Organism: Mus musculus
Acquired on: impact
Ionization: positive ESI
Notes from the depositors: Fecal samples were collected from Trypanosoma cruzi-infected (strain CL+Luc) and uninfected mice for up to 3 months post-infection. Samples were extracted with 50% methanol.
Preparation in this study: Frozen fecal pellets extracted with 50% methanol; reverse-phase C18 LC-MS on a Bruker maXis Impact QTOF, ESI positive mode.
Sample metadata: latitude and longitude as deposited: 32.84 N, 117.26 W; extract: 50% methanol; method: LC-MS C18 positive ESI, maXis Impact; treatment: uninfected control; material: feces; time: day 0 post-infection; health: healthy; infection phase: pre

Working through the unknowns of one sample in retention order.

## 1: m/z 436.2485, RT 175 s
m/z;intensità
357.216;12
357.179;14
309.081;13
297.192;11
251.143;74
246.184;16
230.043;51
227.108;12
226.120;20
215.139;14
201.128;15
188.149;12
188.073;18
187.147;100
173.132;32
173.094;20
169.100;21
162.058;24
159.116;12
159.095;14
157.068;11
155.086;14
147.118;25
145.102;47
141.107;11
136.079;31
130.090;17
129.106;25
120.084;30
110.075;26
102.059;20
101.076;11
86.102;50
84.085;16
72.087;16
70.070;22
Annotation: No confident formula. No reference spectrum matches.

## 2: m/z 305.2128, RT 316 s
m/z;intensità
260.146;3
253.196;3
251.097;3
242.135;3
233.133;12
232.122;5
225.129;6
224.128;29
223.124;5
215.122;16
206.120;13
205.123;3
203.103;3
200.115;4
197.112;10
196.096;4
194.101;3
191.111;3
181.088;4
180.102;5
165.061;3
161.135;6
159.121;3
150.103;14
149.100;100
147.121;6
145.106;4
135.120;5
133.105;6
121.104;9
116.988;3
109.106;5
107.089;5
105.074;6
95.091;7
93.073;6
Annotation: Best ion formula, uncertain: C19H29O3+. Much of the strong signal is not assigned to this ion.

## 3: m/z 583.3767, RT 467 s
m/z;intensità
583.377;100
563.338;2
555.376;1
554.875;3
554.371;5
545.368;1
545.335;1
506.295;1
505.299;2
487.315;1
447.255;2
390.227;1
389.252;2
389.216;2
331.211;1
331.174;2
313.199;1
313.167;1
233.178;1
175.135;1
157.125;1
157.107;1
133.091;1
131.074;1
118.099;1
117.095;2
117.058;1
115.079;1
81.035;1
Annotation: No confident formula. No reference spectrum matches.

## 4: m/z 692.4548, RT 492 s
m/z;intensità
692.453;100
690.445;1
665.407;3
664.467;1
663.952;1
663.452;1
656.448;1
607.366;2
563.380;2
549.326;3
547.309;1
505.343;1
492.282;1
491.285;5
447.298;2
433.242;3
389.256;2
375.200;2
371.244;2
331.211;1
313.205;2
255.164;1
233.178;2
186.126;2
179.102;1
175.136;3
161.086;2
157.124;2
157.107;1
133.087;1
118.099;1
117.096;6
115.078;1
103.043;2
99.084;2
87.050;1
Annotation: Precursor loses CO to 664.467. No confident formula. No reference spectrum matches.

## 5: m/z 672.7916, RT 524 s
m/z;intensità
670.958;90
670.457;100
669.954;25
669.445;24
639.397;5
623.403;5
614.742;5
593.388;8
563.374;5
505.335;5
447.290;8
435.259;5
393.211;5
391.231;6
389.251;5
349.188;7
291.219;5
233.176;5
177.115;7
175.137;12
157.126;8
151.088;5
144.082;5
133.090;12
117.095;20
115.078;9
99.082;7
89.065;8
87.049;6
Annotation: No confident formula. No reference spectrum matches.

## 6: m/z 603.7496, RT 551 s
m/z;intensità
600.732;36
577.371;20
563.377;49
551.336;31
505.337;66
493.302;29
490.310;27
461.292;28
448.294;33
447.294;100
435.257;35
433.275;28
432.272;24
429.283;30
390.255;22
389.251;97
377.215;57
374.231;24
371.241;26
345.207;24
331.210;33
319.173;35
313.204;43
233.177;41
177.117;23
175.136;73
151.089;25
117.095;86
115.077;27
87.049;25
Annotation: No confident formula. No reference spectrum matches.
